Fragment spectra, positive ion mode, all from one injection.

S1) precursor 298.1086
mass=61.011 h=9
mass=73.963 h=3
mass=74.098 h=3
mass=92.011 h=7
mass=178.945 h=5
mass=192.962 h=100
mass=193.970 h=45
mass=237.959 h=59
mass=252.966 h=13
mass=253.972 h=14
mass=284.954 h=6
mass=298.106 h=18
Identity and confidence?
Ion formula probably C17H16NO4+. Another ion of the same compound would help confirm this. Much of the strong signal is not assigned to this ion. Observed at 83 s.

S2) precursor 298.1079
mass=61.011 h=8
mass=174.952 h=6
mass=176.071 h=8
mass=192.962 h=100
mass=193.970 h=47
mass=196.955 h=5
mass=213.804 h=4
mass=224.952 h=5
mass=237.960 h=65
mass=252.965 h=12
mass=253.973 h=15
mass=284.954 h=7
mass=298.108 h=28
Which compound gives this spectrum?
Ion formula probably C17H16NO4+. Another ion of the same compound would help confirm this. Much of the strong signal is not assigned to this ion. Observed at 78 s.

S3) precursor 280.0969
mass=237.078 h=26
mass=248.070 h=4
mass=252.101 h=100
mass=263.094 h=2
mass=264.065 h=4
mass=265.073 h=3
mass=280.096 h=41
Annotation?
Ion C17H14NO3+, likely [M+H]+ of C17H13NO3; structure open. Observed at 80 s.
Assigned peaks: m/z 248.070 C16H10NO2+ loss of CH4O | m/z 252.101 C16H14NO2+ loss of CO | m/z 280.096 precursor

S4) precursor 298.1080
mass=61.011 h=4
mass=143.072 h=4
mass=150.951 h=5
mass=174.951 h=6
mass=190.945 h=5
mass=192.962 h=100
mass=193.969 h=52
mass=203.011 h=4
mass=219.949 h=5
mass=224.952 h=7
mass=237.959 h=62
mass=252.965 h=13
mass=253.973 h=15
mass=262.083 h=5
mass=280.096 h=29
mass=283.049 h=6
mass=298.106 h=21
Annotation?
Ion formula probably C17H16NO4+. Another ion of the same compound would help confirm this. Much of the strong signal is not assigned to this ion. Observed at 86 s.

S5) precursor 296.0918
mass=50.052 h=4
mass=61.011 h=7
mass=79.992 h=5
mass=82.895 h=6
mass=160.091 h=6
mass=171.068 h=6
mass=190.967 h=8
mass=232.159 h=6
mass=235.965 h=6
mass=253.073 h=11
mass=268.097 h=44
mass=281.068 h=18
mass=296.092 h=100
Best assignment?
Ion formula probably C17H14NO4+. Observed at 83 s.
Assigned peaks: m/z 268.097 C16H14NO3+ loss of CO | m/z 296.092 precursor

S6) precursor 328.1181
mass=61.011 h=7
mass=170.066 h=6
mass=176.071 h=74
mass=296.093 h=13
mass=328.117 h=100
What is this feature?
Ion formula probably C18H18NO5+. A better scan would help confirm this. Observed at 78 s.
Assigned peaks: m/z 176.071 C10H10NO2+ loss of C8H8O3 | m/z 296.093 C17H14NO4+ loss of CH4O | m/z 328.117 precursor

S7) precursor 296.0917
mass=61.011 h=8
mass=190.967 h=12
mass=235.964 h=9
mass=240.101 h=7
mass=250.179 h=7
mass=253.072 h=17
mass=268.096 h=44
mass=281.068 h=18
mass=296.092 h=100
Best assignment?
Ion formula probably C17H14NO4+. Observed at 86 s.
Assigned peaks: m/z 240.101 C15H14NO2+ loss of C2O2 | m/z 268.096 C16H14NO3+ loss of CO | m/z 296.092 precursor

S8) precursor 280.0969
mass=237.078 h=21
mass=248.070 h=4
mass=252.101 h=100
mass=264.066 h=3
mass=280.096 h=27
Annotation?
Ion C17H14NO3+, likely [M+H]+ of C17H13NO3; structure open. Observed at 87 s.
Assigned peaks: m/z 252.101 C16H14NO2+ loss of CO | m/z 280.096 precursor

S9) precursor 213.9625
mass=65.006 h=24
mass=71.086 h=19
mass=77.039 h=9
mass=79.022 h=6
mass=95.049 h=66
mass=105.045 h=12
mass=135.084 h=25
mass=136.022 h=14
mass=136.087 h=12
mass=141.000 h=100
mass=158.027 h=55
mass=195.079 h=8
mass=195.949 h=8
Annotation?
No annotation. Observed at 79 s.

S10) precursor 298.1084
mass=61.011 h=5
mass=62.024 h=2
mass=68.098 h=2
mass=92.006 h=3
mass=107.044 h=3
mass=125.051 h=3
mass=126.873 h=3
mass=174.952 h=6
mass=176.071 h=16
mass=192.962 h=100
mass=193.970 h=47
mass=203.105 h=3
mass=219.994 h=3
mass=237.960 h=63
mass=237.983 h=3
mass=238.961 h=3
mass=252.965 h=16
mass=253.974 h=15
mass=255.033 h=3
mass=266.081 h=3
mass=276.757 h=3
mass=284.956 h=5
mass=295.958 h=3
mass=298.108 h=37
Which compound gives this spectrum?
Ion formula probably C17H16NO4+. A better scan would help confirm this. Much of the strong signal is not assigned to this ion. Observed at 76 s.

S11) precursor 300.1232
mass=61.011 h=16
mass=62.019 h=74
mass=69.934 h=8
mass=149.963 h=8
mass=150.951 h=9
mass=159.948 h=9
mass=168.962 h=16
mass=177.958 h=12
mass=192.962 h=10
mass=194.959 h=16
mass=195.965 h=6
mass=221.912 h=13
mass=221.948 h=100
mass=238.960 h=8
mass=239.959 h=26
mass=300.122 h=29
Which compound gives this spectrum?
Reads as metal adduct ion. Observed at 77 s.

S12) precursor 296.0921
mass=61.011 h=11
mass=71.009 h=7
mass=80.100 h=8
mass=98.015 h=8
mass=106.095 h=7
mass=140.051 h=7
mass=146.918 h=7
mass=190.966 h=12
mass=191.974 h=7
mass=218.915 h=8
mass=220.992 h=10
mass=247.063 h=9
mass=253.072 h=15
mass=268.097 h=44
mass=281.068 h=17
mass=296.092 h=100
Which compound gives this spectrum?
Ion formula probably C17H14NO4+. Observed at 88 s.
Assigned peaks: m/z 140.051 C10H6N+ loss of C7H8O4 | m/z 268.097 C16H14NO3+ loss of CO | m/z 296.092 precursor

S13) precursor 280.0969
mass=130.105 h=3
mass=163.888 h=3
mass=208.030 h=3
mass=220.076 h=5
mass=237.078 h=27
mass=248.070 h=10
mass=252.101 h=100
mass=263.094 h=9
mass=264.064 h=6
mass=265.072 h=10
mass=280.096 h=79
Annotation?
Ion C17H14NO3+, likely [M+H]+ of C17H13NO3; structure open. Observed at 77 s.
Assigned peaks: m/z 220.076 C15H10NO+ loss of C2H4O2 | m/z 248.070 C16H10NO2+ loss of CH4O | m/z 252.101 C16H14NO2+ loss of CO | m/z 264.064 C16H10NO3+ loss of CH4 | m/z 280.096 precursor

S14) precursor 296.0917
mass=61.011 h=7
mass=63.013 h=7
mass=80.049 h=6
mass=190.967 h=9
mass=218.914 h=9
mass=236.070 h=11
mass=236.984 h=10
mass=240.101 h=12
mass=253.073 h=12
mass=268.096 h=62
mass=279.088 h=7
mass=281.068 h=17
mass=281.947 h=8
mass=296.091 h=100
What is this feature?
Ion formula probably C17H14NO4+. Observed at 81 s.
Assigned peaks: m/z 80.049 C5H6N+ | m/z 236.070 C15H10NO2+ loss of C2H4O2 | m/z 240.101 C15H14NO2+ loss of C2O2 | m/z 268.096 C16H14NO3+ loss of CO | m/z 296.091 precursor

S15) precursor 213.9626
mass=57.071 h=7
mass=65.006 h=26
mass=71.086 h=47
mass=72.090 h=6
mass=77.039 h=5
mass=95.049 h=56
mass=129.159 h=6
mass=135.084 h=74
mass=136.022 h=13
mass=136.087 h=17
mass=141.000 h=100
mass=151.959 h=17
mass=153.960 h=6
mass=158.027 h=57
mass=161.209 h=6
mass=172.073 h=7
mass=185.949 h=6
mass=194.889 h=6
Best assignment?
Unassigned. Observed at 76 s.

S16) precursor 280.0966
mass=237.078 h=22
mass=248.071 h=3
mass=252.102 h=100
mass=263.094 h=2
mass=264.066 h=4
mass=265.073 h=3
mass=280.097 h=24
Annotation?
Ion C17H14NO3+, likely [M+H]+ of C17H13NO3; structure open. Observed at 85 s.
Assigned peaks: m/z 252.102 C16H14NO2+ loss of CO | m/z 280.097 precursor

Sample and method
Instrument: LTQ Orbitrap
Preparation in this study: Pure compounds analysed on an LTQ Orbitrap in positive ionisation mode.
Sample: method: LTQ Orbitrap, positive mode; material: pure plant-derived natural compound; run type: standard
Dataset: MSMS-Chooser-[PF021361-STds]
MassIVE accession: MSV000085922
